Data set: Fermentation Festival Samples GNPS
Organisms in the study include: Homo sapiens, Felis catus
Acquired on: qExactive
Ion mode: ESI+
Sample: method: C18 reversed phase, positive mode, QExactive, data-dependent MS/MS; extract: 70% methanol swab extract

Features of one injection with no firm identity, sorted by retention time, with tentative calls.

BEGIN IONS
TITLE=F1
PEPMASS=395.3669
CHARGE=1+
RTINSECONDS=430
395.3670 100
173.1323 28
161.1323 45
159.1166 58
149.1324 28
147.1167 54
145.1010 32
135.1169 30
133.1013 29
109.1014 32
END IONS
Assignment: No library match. No formula scored well. Small ions: 173.1323 C13H17+, 161.1323 C12H17+, 159.1166 C12H15+, 149.1324 C11H17+, 147.1167 C11H15+, 145.1010 C11H13+, 135.1169 C10H15+, 133.1013 C10H13+, 109.1014 C8H13+.

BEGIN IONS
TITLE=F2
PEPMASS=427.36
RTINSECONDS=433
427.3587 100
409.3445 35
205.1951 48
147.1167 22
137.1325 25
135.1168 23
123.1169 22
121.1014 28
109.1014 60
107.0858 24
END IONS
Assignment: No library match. No formula scored well. Small ions: 147.1167 C11H15+, 137.1325 C10H17+, 135.1168 C10H15+, 123.1169 C9H15+, 109.1014 C8H13+, 107.0858 C8H11+.

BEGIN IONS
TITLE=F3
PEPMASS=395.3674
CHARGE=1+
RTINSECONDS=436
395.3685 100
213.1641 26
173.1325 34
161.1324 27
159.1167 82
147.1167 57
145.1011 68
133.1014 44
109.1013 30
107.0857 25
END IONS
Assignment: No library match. No formula scored well. Small ions: 173.1325 C13H17+, 161.1324 C12H17+, 159.1167 C12H15+, 147.1167 C11H15+, 145.1011 C11H13+, 133.1014 C10H13+, 109.1013 C8H13+, 107.0857 C8H11+.

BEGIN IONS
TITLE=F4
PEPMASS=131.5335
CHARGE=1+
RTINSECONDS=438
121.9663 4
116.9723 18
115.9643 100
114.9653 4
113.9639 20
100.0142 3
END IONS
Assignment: Likely inorganic or metal-containing ion.

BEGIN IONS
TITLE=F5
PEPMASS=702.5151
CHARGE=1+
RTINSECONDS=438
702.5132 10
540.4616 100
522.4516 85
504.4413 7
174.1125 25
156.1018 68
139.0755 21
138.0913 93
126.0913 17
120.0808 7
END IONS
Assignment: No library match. No formula scored well. Small ions: 174.1125 C8H16NO3+, 156.1018 C8H14NO2+, 139.0755 C8H11O2+, 138.0913 C8H12NO+, 126.0913 C7H12NO+, 120.0808 C8H10N+.

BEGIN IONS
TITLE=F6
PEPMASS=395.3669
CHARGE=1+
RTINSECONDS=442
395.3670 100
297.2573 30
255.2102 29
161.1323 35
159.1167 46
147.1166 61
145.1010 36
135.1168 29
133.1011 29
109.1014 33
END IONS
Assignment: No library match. No formula scored well. Small ions: 161.1323 C12H17+, 159.1167 C12H15+, 147.1166 C11H15+, 145.1010 C11H13+, 135.1168 C10H15+, 133.1011 C10H13+, 109.1014 C8H13+.

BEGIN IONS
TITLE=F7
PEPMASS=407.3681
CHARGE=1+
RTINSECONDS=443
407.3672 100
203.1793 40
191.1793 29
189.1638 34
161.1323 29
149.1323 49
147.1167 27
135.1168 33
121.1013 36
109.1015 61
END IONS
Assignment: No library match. No formula scored well. Small ions: 161.1323 C12H17+, 149.1323 C11H17+, 147.1167 C11H15+, 135.1168 C10H15+, 109.1015 C8H13+.

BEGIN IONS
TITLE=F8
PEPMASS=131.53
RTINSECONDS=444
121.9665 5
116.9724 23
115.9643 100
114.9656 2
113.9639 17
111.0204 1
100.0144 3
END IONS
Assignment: Likely inorganic or metal-containing ion.

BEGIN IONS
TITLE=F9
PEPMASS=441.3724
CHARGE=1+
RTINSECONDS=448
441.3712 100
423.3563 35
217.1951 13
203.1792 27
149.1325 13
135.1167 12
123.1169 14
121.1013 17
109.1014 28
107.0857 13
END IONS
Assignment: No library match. No formula scored well. Small ions: 149.1325 C11H17+, 135.1167 C10H15+, 123.1169 C9H15+, 109.1014 C8H13+, 107.0857 C8H11+.

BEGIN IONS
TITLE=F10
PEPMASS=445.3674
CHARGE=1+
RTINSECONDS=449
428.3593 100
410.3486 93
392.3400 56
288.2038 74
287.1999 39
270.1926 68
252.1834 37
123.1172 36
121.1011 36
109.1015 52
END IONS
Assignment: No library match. No formula scored well. Small ions: 123.1172 C9H15+, 109.1015 C8H13+.

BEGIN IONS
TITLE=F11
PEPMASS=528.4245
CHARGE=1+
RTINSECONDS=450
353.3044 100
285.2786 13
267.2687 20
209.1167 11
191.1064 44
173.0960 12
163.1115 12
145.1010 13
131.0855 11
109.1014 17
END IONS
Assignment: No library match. No formula scored well. Small ions: 163.1115 C11H15O+, 145.1010 C11H13+, 131.0855 C10H11+, 109.1014 C8H13+.

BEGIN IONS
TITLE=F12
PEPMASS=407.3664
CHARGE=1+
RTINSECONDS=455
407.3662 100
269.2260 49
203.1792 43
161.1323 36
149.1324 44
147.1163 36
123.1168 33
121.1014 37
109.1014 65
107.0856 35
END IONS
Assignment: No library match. No formula scored well. Small ions: 161.1323 C12H17+, 149.1324 C11H17+, 147.1163 C11H15+, 123.1168 C9H15+, 109.1014 C8H13+, 107.0856 C8H11+.

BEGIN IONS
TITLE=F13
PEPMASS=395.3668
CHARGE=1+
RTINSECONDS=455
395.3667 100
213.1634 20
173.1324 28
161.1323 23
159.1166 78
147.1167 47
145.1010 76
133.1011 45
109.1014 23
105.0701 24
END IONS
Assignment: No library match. No formula scored well. Small ions: 173.1324 C13H17+, 161.1323 C12H17+, 159.1166 C12H15+, 147.1167 C11H15+, 145.1010 C11H13+, 133.1011 C10H13+, 109.1014 C8H13+, 105.0701 C8H9+.

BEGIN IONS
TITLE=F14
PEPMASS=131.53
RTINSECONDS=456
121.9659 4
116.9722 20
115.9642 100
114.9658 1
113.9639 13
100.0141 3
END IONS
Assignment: Likely inorganic or metal-containing ion.

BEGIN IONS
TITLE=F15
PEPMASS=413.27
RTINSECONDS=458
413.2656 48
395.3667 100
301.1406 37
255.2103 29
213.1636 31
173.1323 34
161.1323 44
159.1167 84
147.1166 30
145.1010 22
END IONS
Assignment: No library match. No formula scored well. Small ions: 173.1323 C13H17+, 161.1323 C12H17+, 159.1167 C12H15+, 147.1166 C11H15+, 145.1010 C11H13+.

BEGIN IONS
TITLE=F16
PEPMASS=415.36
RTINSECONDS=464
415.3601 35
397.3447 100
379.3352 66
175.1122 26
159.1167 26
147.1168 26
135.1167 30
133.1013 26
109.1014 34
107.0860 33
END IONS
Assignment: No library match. No formula scored well. Small ions: 159.1167 C12H15+, 147.1168 C11H15+, 135.1167 C10H15+, 133.1013 C10H13+, 109.1014 C8H13+, 107.0860 C8H11+.

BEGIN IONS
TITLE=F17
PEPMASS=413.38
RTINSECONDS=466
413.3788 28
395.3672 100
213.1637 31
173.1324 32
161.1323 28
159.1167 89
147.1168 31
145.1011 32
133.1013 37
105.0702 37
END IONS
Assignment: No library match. No formula scored well. Small ions: 173.1324 C13H17+, 161.1323 C12H17+, 159.1167 C12H15+, 147.1168 C11H15+, 145.1011 C11H13+, 133.1013 C10H13+, 105.0702 C8H9+.

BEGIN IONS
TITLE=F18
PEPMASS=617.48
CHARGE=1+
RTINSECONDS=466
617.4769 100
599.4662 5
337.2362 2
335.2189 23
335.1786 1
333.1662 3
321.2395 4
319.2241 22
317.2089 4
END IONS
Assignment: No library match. No formula scored well.

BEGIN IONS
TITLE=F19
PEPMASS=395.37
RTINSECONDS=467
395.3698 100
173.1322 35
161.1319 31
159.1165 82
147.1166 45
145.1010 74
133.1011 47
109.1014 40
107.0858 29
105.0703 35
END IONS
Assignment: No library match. No formula scored well. Small ions: 173.1322 C13H17+, 161.1319 C12H17+, 159.1165 C12H15+, 147.1166 C11H15+, 145.1010 C11H13+, 133.1011 C10H13+, 109.1014 C8H13+, 107.0858 C8H11+, 105.0703 C8H9+.

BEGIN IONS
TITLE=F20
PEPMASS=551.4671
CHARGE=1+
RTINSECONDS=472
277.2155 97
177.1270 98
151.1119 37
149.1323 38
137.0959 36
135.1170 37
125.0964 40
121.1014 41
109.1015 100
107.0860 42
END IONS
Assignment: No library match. No formula scored well. Small ions: 151.1119 C10H15O+, 149.1323 C11H17+, 137.0959 C9H13O+, 135.1170 C10H15+, 125.0964 C8H13O+, 109.1015 C8H13+, 107.0860 C8H11+.

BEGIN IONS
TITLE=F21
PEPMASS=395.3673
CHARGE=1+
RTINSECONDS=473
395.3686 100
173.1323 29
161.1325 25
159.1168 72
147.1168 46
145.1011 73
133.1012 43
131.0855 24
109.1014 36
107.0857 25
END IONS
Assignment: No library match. No formula scored well. Small ions: 173.1323 C13H17+, 161.1325 C12H17+, 159.1168 C12H15+, 147.1168 C11H15+, 145.1011 C11H13+, 133.1012 C10H13+, 131.0855 C10H11+, 109.1014 C8H13+, 107.0857 C8H11+.

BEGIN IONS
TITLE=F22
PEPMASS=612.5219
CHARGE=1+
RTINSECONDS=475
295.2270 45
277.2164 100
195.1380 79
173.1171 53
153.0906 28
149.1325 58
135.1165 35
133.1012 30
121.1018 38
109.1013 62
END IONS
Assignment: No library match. No formula scored well. Small ions: 173.1171 C9H17O3+, 149.1325 C11H17+, 135.1165 C10H15+, 133.1012 C10H13+, 109.1013 C8H13+.

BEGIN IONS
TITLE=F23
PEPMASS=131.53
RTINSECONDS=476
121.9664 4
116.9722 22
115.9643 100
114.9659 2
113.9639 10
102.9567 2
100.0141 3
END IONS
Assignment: Likely inorganic or metal-containing ion.

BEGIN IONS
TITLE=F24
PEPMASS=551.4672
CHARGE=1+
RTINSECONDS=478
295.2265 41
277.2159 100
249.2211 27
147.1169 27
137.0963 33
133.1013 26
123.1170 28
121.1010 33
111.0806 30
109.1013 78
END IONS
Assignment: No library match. No formula scored well. Small ions: 147.1169 C11H15+, 137.0963 C9H13O+, 133.1013 C10H13+, 123.1170 C9H15+, 111.0806 C7H11O+, 109.1013 C8H13+.

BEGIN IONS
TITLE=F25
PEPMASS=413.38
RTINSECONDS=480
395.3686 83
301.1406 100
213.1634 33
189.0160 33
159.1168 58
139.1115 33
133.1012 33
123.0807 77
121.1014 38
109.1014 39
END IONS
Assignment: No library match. No formula scored well. Small ions: 159.1168 C12H15+, 139.1115 C9H15O+, 133.1012 C10H13+, 123.0807 C8H11O+, 109.1014 C8H13+.

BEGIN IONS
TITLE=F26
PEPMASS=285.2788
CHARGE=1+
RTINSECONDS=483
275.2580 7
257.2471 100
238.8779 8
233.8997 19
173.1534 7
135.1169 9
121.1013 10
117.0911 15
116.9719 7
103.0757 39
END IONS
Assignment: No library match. No formula scored well. Small ions: 173.1534 C10H21O2+, 117.0911 C6H13O2+, 103.0757 C5H11O2+.

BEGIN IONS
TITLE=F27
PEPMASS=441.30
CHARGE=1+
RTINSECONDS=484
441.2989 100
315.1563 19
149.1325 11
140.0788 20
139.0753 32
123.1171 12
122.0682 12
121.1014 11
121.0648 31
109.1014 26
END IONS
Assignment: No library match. No formula scored well. Small ions: 149.1325 C11H17+, 123.1171 C9H15+, 121.0648 C8H9O+, 109.1014 C8H13+.

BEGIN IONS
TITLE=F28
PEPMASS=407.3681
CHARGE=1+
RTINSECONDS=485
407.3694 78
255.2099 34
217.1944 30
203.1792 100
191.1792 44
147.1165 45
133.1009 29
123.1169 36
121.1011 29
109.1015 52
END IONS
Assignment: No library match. No formula scored well. Small ions: 147.1165 C11H15+, 133.1009 C10H13+, 123.1169 C9H15+, 109.1015 C8H13+.

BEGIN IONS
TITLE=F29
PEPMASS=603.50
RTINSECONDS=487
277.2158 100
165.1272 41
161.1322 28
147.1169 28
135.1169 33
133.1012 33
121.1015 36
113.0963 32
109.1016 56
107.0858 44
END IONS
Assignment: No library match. No formula scored well. Small ions: 165.1272 C11H17O+, 161.1322 C12H17+, 147.1169 C11H15+, 135.1169 C10H15+, 133.1012 C10H13+, 113.0963 C7H13O+, 109.1016 C8H13+, 107.0858 C8H11+.

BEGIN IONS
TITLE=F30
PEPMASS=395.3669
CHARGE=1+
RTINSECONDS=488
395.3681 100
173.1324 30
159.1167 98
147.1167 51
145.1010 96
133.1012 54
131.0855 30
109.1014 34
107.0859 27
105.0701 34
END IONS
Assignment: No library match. No formula scored well. Small ions: 173.1324 C13H17+, 159.1167 C12H15+, 147.1167 C11H15+, 145.1010 C11H13+, 133.1012 C10H13+, 131.0855 C10H11+, 109.1014 C8H13+, 107.0859 C8H11+, 105.0701 C8H9+.

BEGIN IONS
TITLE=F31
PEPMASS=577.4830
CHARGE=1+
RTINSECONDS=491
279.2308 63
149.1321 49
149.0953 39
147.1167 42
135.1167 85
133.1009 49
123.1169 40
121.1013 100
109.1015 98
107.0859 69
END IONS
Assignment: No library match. No formula scored well. Small ions: 149.1321 C11H17+, 147.1167 C11H15+, 135.1167 C10H15+, 133.1009 C10H13+, 123.1169 C9H15+, 109.1015 C8H13+, 107.0859 C8H11+.

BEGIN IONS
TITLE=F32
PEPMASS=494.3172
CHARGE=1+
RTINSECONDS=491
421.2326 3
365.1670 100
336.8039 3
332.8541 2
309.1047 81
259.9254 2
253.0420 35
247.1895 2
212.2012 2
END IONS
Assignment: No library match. No formula scored well.

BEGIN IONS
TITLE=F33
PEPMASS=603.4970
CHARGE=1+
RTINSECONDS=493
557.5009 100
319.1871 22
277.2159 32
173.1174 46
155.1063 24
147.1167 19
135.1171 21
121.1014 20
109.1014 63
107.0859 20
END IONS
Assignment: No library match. No formula scored well. Small ions: 173.1174 C9H17O3+, 147.1167 C11H15+, 135.1171 C10H15+, 109.1014 C8H13+, 107.0859 C8H11+.

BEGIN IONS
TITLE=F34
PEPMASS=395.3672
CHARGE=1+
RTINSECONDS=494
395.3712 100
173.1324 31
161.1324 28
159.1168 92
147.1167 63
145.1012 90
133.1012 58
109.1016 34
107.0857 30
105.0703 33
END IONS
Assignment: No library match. No formula scored well. Small ions: 173.1324 C13H17+, 161.1324 C12H17+, 159.1168 C12H15+, 147.1167 C11H15+, 145.1012 C11H13+, 133.1012 C10H13+, 109.1016 C8H13+, 107.0857 C8H11+, 105.0703 C8H9+.
